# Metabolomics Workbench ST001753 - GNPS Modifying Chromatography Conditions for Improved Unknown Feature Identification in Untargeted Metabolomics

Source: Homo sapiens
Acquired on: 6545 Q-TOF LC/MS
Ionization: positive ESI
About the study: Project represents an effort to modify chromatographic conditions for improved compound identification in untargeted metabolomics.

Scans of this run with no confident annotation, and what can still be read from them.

{"spectrum": 1, "parent_mz": 134.1170, "charge": "1+", "rt_sec": 8096, "msms": [[134.1172,0.19,"C6H16NO2+ precursor"],[86.0964,1.00,"C5H12N+"],[80.0487,0.06],[74.0583,0.15],[64.9272,0.33]]}
Annotation: Tentative composition C6H16NO2+. The call may need more than this one scan. Estimated probability 0.84.

{"spectrum": 2, "parent_mz": 290.2679, "charge": "1+", "rt_sec": 8106, "msms": [[290.2687,1.00,"C16H36NO3+ precursor"],[273.2625,0.02],[249.1126,0.02],[243.2515,0.04],[242.2455,0.43],[227.1230,0.02],[219.1684,0.03],[213.0512,0.07],[172.9551,0.10],[169.0897,0.03],[122.0803,0.12,"C4H12NO3+"],[118.0844,0.09],[109.0641,0.10,"C7H9O+"],[102.1275,0.06,"C6H16N+"],[100.1070,0.02],[88.0747,0.03,"C4H10NO+"],[86.0562,0.02],[85.1010,0.03,"C6H13+"],[74.0603,0.31,"C3H8NO+"],[58.0651,0.12,"C3H8N+"],[57.0698,0.17,"C4H9+"],[56.0496,0.02,"C3H6N+"]]}
Annotation: Tentative composition C16H36NO3+. Estimated probability 0.68.

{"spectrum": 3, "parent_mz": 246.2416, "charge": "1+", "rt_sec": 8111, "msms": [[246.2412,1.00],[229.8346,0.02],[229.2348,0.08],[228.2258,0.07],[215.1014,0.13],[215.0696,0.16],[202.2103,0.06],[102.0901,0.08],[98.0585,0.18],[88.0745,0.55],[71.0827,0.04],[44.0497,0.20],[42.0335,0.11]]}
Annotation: Ion formula C14H32NO2+; adduct and structure open.

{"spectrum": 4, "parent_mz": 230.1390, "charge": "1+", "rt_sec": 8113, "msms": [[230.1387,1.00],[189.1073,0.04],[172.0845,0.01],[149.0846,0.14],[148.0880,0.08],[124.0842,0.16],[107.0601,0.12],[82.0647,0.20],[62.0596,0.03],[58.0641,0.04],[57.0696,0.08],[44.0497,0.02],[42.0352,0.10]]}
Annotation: Tentative composition C12H16N5+. The call may need more than this one scan.

{"spectrum": 5, "parent_mz": 288.2884, "charge": "1+", "rt_sec": 8125, "msms": [[288.2894,1.00,"C17H38NO2+ precursor"],[246.1352,0.03],[243.1123,0.05],[242.9597,0.02],[242.2395,0.02],[199.1705,0.04],[180.0918,0.02],[163.1128,0.04],[114.0919,0.09,"C6H12NO+"],[106.0855,0.55,"C4H12NO2+"],[93.0709,0.10],[88.0748,0.24,"C4H10NO+"],[85.1011,0.06,"C6H13+"],[64.9962,0.13],[57.0695,0.03,"C4H9+"],[45.0454,0.02],[43.0546,0.12,"C3H7+"]]}
Annotation: Tentative composition C17H38NO2+. Estimated probability 0.80.
Candidates for C17H34O2 [M+NH4]+, with the chance of each: Methyl hexadecanoate, CCCCCCCCCCCCCCCC(=O)OC: 0.10; FA 17:0, CCCCCCCCCCCCCCCCC(=O)O: 0.04; something else: 0.86

{"spectrum": 6, "parent_mz": 300.2011, "charge": "1+", "rt_sec": 8130, "msms": [[238.1767,0.04],[201.0902,0.03],[173.0963,0.05],[155.0969,0.03],[137.0930,0.06],[133.0859,0.44,"C6H13O3+ (piece *CCOCCOCCO)"],[115.0571,0.09],[107.0701,0.07,"C4H11O3+ (piece *OCCOCCO)"],[89.0596,1.00,"C4H9O2+ (piece *CCOCCO)"],[83.0850,0.05,"C6H11+"],[45.0340,0.53,"C2H5O+"]]}
Annotation: Likely Hexaethylene glycol, OCCOCCOCCOCCOCCOCCO (C12H26O7, [M+NH4]+). Estimated probability 0.89.
Candidates for C12H26O7 [M+NH4]+, with the chance of each: Hexaethylene glycol, OCCOCCOCCOCCOCCOCCO: 0.89; something else: 0.11

{"spectrum": 7, "parent_mz": 219.1734, "charge": "1+", "rt_sec": 8131, "msms": [[219.1725,0.88,"C15H23O+ precursor"],[182.0372,0.04],[177.1135,0.12],[175.1039,0.07],[145.0975,0.21],[137.0929,0.10],[123.0767,0.07],[97.0994,0.04],[79.0537,0.05,"C6H7+"],[57.0707,1.00,"C4H9+"]]}
Annotation: Ion formula C15H23O+; adduct and structure open. This scan alone may not settle the call. Estimated probability 0.94.
Candidates for C15H22O [M+H]+, with the chance of each: 3,5-Di-tert-butylbenzaldehyde, CC(C)(C)c1cc(C=O)cc(C(C)(C)C)c1: 0.40; something else: 0.60

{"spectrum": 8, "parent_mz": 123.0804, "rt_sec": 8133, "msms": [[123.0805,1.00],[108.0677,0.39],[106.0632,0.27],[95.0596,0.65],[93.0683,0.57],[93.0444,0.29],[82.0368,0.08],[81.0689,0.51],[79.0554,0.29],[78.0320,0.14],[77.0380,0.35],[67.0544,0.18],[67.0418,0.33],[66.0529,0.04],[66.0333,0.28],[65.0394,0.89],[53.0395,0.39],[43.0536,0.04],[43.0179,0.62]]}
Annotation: Tentative composition C8H11O+.

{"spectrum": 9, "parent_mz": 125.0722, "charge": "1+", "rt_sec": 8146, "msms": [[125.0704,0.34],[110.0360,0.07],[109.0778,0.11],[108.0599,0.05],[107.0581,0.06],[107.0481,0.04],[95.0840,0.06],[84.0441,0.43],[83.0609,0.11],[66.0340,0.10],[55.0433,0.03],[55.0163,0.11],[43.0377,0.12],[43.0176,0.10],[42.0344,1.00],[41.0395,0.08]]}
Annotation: Precursor loses C2H2O to 83.0609. Small ions: 84.0441 C4H6NO+, 83.0609 C4H7N2+, 66.0340 C4H4N+, 43.0176 C2H3O+, 42.0344 C2H4N+. No confident formula. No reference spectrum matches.

{"spectrum": 10, "parent_mz": 230.1390, "charge": "1+", "rt_sec": 8147, "msms": [[230.1399,1.00,"C12H16N5+ precursor"],[213.1338,0.02],[213.1025,0.03],[213.0643,0.03],[212.2354,0.05],[189.7853,0.01],[189.1114,0.21],[170.1660,0.02],[149.0813,0.10,"C7H9N4+"],[148.0866,0.15,"C8H10N3+"],[131.0589,0.04],[124.0863,0.26,"C6H10N3+"],[108.0678,0.03,"C6H8N2+•"],[107.0579,0.06],[95.0839,0.01],[83.0480,0.06],[82.0653,0.12,"C5H8N+"],[66.0338,0.05,"C4H4N+"],[62.0607,0.03],[58.0642,0.04,"C3H8N+"],[57.0687,0.02],[43.0542,0.03,"C3H7+"]]}
Annotation: Tentative composition C12H16N5+. Estimated probability 0.67.

{"spectrum": 11, "parent_mz": 246.2416, "charge": "1+", "rt_sec": 8148, "msms": [[246.2421,1.00,"C14H32NO2+ precursor"],[228.2305,0.12,"C14H30NO+"],[125.0573,0.02],[124.0857,0.03],[106.0850,0.01],[102.0900,0.10],[88.0741,0.20],[71.0484,0.10,"C4H7O+"],[70.0659,0.25,"C4H8N+"],[57.0685,0.07]]}
Annotation: Ion formula C14H32NO2+; adduct and structure open. This scan alone may not settle the call. Estimated probability 0.96.
Candidates, with the chance of each: Myristic acid, CCCCCCCCCCCCCC(=O)O as [M+NH4]+: 0.30; 2-[decyl(2-hydroxyethyl)amino]ethanol, CCCCCCCCCCN(CCO)CCO as [M+H]+: 0.22; something else: 0.48

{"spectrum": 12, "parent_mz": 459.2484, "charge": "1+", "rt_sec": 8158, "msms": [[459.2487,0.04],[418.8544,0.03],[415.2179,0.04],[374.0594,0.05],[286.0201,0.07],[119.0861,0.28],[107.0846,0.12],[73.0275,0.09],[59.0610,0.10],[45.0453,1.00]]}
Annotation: Small ions: 119.0861 C9H11+, 107.0846 C8H11+, 73.0275 C3H5O2+, 59.0610 C2H7N2+. Formula candidates: C25H35N2O6+ (68% of fragment height). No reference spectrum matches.

{"spectrum": 13, "parent_mz": 310.3092, "charge": "1+", "rt_sec": 8160, "msms": [[240.2309,0.10,"C15H30NO+"],[226.2498,0.25],[209.1195,0.11],[149.1302,0.20],[135.1140,0.16],[123.1181,0.28],[121.1010,0.35,"C9H13+"],[121.0606,0.18],[111.1189,0.23],[97.1003,0.19,"C7H13+"],[95.0855,0.29,"C7H11+"],[93.0699,0.15,"C7H9+"],[85.1001,0.14,"C6H13+"],[83.0862,0.71,"C6H11+"],[81.0683,0.39],[72.0457,0.19],[71.0859,0.61,"C5H11+"],[71.0471,0.20],[69.0707,1.00,"C5H9+"],[67.0534,0.13,"C5H7+"],[57.0707,0.52,"C4H9+"],[57.0335,0.30,"C3H5O+"]]}
Annotation: Ion C20H40NO+, likely [M+H]+ of C20H39NO; structure open. Estimated probability 0.80.

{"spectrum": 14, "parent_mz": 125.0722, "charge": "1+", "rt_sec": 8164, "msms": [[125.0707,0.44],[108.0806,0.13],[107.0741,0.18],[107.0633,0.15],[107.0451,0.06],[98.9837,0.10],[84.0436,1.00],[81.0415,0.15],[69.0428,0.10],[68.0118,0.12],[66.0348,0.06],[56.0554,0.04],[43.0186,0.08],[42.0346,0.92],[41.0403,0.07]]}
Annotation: Small ions: 43.0186 C2H3O+, 42.0346 C2H4N+. No confident formula. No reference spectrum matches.

{"spectrum": 15, "parent_mz": 300.2011, "charge": "1+", "rt_sec": 8169, "msms": [[300.1978,0.04,"C12H30NO7+ precursor"],[236.0173,0.08],[220.1616,0.07],[210.1827,0.08],[133.0864,0.23,"C6H13O3+ (piece *CCOCCOCCO)"],[115.0556,0.16],[109.1000,0.09,"C8H13+"],[89.0596,0.99,"C4H9O2+ (piece *CCOCCO)"],[86.0594,0.07],[45.0343,1.00,"C2H5O+"]]}
Annotation: Likely Hexaethylene glycol, OCCOCCOCCOCCOCCOCCO (C12H26O7, [M+NH4]+). Estimated probability 0.89.
Candidates for C12H26O7 [M+NH4]+, with the chance of each: Hexaethylene glycol, OCCOCCOCCOCCOCCOCCO: 0.89; something else: 0.11

{"spectrum": 16, "parent_mz": 290.2679, "charge": "1+", "rt_sec": 8172, "msms": [[290.2674,0.84,"C16H36NO3+ precursor"],[254.2492,0.10],[248.1448,0.06],[246.2449,0.07],[242.2473,1.00,"C15H32NO+"],[219.1735,0.06],[191.0927,0.07],[172.9559,0.09],[169.0881,0.15],[165.1107,0.08],[122.0767,0.16],[116.0468,0.12],[100.1112,0.11,"C6H14N+"],[88.0747,0.08,"C4H10NO+"],[81.0693,0.05,"C6H9+"],[74.0598,0.21,"C3H8NO+"],[59.0491,0.12,"C3H7O+"],[58.0660,0.08,"C3H8N+"],[57.0708,0.14],[56.0503,0.19,"C3H6N+"],[44.0510,0.12],[43.0560,0.09]]}
Annotation: Ion C16H36NO3+, likely [M+H]+ of C16H35NO3; structure open. Class: Organonitrogen compounds. This scan alone may not settle the call. Estimated probability 0.84.
Candidates for C16H35NO3 [M+H]+, with the chance of each: N,N-bis(2-hydroxyethyl)dodecan-1-amine oxide, CCCCCCCCCCCC[N+]([O-])(CCO)CCO: 0.44; something else: 0.56

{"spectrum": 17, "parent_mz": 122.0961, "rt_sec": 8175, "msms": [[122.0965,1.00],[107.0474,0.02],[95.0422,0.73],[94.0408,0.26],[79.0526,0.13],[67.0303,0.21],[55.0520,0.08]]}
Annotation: Tentative composition C8H12N+. The call may need more than this one scan.

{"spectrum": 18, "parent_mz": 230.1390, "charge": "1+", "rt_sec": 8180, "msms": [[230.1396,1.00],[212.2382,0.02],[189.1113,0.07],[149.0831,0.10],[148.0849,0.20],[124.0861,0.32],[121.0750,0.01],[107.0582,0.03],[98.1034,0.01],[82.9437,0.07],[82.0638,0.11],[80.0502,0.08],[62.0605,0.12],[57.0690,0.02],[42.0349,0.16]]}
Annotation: Tentative composition C12H16N5+. The call may need more than this one scan.

{"spectrum": 19, "parent_mz": 226.1793, "rt_sec": 8191, "msms": [[211.0590,0.15],[191.1853,0.17],[180.1754,0.37,"C12H22N+"],[173.1344,0.39],[163.1466,1.00],[163.0703,0.12],[153.1241,0.30],[151.1350,0.31],[131.0848,0.06,"C10H11+"],[123.0224,0.18],[97.1011,0.72,"C7H13+"],[96.0783,0.35],[95.0830,0.37],[93.0679,0.09],[86.0607,0.57,"C4H8NO+"],[83.0854,0.75,"C6H11+"],[83.0469,0.21],[69.0691,0.69,"C5H9+"],[67.0545,0.22,"C5H7+"],[57.0343,0.10,"C3H5O+"],[55.0539,0.34,"C4H7+"],[43.0170,0.18,"C2H3O+"]]}
Annotation: Ion formula C13H24NO2+; adduct and structure open. Estimated probability 0.99.

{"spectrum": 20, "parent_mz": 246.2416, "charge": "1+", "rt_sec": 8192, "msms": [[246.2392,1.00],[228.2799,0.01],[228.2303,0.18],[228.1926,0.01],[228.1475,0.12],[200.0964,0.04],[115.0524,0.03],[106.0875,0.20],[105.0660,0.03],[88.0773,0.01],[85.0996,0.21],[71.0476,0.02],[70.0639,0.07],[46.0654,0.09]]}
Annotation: Precursor loses H2O to 228.2303. Small ions: 46.0654 C2H8N+. No confident formula. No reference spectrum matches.

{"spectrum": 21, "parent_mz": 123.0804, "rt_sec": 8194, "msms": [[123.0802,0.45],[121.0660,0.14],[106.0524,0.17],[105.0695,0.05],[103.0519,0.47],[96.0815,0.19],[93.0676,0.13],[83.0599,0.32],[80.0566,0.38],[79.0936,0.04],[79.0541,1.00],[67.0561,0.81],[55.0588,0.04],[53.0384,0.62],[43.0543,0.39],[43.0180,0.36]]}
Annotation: Ion C8H11O+, likely [M+H]+ of C8H10O; structure open.

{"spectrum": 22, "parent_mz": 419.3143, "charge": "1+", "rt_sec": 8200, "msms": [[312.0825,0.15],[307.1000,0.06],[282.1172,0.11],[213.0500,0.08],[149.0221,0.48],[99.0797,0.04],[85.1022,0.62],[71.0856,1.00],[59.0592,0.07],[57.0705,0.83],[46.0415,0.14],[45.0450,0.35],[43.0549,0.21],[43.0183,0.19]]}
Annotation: Small ions: 71.0856 C5H11+, 57.0705 C4H9+, 43.0549 C3H7+, 43.0183 C2H3O+. No confident formula. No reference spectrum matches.
